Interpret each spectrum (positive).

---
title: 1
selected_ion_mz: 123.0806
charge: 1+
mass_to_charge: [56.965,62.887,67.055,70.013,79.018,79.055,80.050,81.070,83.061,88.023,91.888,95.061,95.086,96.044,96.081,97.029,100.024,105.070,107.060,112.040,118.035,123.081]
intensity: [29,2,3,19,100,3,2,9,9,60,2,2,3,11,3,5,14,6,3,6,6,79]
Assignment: C8H11O+; most likely C8H10O as [M+H]+. No structure assigned. Retention 226 s.

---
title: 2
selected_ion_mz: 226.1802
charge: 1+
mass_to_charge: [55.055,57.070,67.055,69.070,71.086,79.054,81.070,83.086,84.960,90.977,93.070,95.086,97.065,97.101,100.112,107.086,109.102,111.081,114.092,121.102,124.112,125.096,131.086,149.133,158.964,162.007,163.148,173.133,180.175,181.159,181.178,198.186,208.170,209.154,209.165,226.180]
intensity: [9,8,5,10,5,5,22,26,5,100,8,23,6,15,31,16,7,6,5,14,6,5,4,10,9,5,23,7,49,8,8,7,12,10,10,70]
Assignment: Mass differences fit H2O to 208.170, CH2O2 to 180.175. Tentative composition C13H24NO2+. (p = 0.88). Retention 228 s.

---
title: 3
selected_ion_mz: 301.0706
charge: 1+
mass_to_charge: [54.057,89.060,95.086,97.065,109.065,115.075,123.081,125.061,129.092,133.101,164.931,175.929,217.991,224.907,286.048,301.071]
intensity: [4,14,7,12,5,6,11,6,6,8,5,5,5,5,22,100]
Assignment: Composition C16H13O6+; not identified further. Retention 229 s.

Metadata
Sample origin: Mus musculus
MS platform: Q Exactive
Preparation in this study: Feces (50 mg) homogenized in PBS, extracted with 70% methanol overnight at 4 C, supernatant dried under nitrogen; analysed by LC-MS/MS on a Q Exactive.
This injection: treatment: mono-colonized with Bacteroides cellulosilyticus; material: feces
Title: Mono-Colonized GF Reporter Mice
